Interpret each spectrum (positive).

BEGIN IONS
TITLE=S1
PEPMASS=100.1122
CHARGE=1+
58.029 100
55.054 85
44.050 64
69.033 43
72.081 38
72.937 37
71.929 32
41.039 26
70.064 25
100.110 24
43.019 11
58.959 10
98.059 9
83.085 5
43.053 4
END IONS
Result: Assigned ions: 72.081 C4H10N+, 55.054 C4H7+, 44.050 C2H6N+, 41.039 C3H5+. Ion C6H14N+, likely [M+H]+ of C6H13N; structure open. Estimated probability 0.95.
Structure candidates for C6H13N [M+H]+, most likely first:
0.13 CC1CCCCN1
0.06 Cyclohexylamine, NC1CCCCC1
0.03 2,5-dimethylpyrrolidine, CC1CCC(C)N1
0.78 none of these

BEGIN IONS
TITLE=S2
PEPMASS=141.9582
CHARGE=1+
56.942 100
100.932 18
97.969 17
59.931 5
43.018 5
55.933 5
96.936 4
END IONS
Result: Reads as inorganic or metal-containing ion. Estimated probability 0.80.

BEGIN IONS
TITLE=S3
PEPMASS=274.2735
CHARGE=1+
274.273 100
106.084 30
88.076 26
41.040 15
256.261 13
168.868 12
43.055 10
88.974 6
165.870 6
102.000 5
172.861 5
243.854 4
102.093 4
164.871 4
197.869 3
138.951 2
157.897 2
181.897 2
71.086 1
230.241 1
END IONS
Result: Composition C16H36NO2+; not identified further.

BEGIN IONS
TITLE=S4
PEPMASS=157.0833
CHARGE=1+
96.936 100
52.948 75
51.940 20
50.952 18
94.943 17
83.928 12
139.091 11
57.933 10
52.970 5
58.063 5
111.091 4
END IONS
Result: Reads as inorganic or metal-containing ion. Estimated probability 0.80.

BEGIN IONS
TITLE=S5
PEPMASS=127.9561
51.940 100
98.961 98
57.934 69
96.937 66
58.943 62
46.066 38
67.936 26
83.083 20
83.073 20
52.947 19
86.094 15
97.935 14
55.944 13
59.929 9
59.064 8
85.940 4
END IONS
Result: Reads as inorganic or metal-containing ion. Estimated probability 0.80.

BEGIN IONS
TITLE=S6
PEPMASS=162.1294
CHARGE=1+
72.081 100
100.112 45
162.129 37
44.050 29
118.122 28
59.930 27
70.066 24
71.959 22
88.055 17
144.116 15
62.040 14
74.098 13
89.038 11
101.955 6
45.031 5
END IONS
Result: Fragments with one fitting formula: 100.112 C6H14N+, 72.081 C4H10N+, 44.050 C2H6N+.

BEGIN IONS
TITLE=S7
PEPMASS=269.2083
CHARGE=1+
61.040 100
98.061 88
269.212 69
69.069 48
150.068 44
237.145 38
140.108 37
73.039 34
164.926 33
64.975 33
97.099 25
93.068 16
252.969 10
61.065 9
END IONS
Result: Fragments with one fitting formula: 61.065 C3H9O+.

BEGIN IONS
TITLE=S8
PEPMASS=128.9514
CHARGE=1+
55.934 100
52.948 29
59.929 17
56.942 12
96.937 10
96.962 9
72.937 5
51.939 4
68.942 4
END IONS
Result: Reads as inorganic or metal-containing ion. Estimated probability 0.80.

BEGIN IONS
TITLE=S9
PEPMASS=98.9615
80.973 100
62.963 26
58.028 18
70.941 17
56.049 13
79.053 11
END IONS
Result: Reads as inorganic or metal-containing ion. Estimated probability 0.80.

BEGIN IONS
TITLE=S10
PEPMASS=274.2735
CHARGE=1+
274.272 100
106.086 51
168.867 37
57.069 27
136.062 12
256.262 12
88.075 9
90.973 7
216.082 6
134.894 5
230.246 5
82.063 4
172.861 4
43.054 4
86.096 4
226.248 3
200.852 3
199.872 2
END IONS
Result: Ion C16H36NO2+, likely [M+H]+ of C16H35NO2; structure open. Estimated probability 0.85.
Structure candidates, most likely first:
0.13 Lauryldiethanolamine, CCCCCCCCCCCCN(CCO)CCO as [M+H]+
0.06 Palmitic acid, CCCCCCCCCCCCCCCC(=O)O as [M+NH4]+
0.03 Methyl pentadecanoate, CCCCCCCCCCCCCCC(=O)OC as [M+NH4]+
0.78 none of these

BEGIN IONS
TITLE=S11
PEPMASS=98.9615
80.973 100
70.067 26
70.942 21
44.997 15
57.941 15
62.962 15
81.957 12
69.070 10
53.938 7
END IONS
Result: Reads as inorganic or metal-containing ion. Estimated probability 0.80.

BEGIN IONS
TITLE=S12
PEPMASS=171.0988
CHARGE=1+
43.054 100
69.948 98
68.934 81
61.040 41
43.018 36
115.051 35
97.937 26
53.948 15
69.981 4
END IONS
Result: Fragments with one fitting formula: 43.054 C3H7+.

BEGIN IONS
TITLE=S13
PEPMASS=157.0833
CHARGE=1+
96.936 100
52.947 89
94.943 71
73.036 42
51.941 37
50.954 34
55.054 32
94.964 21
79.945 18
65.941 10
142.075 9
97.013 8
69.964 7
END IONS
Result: Reads as inorganic or metal-containing ion. Estimated probability 0.80.

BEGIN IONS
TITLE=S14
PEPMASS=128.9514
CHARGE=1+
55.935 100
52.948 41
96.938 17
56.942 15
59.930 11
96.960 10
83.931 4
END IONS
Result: Reads as inorganic or metal-containing ion. Estimated probability 0.80.

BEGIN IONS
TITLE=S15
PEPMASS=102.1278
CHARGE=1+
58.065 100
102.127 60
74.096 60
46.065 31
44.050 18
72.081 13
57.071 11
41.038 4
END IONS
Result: [M+H]+ of C6H15N, probably Triethylamine, CCN(CC)CC. Class: Organonitrogen compounds. Estimated probability 0.80.
Structure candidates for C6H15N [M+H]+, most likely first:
0.80 Triethylamine, CCN(CC)CC
0.20 none of these

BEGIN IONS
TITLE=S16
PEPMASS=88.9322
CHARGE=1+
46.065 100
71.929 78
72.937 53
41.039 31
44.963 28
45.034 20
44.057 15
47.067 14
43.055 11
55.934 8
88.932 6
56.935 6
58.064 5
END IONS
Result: Probably not a sample metabolite as such: iron adduct ion, FeHO2+. Estimated probability 0.97.

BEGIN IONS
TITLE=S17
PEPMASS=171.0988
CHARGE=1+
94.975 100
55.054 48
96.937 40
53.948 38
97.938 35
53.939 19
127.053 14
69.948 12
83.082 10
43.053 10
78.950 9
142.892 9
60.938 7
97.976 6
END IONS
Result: Fragments with one fitting formula: 43.053 C3H7+.

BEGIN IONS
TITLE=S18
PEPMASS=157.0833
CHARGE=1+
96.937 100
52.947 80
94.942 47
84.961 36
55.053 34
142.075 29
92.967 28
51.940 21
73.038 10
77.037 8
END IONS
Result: Reads as inorganic or metal-containing ion. Estimated probability 0.80.

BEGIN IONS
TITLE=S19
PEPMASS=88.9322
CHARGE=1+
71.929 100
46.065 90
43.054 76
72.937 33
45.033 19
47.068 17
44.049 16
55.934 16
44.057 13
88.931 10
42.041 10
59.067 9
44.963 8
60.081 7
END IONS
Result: Probably not a sample metabolite as such: iron adduct ion, FeHO2+. Estimated probability 0.97.

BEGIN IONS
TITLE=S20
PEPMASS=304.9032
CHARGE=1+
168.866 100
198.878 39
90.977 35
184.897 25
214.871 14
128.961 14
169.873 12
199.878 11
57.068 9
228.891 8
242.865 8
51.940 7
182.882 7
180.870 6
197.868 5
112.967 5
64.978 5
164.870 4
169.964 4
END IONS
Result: Reads as inorganic or metal-containing ion. Estimated probability 0.80.

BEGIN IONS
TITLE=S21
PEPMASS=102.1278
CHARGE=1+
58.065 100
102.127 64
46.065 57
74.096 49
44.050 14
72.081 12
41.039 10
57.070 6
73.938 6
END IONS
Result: [M+H]+ of C6H15N, probably Triethylamine, CCN(CC)CC. Estimated probability 0.80.
Structure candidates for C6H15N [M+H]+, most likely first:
0.80 Triethylamine, CCN(CC)CC
0.20 none of these

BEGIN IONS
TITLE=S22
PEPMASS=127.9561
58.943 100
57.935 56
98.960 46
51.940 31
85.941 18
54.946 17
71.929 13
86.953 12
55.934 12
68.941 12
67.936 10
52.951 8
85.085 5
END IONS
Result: Reads as inorganic or metal-containing ion. Estimated probability 0.80.

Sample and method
Source: Homo sapiens
Acquired on: 6545 Q-TOF LC/MS
Study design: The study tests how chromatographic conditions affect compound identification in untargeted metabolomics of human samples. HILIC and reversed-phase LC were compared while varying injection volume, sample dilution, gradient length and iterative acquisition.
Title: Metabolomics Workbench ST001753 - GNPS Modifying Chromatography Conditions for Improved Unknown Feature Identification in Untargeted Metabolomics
Keywords: GNPS
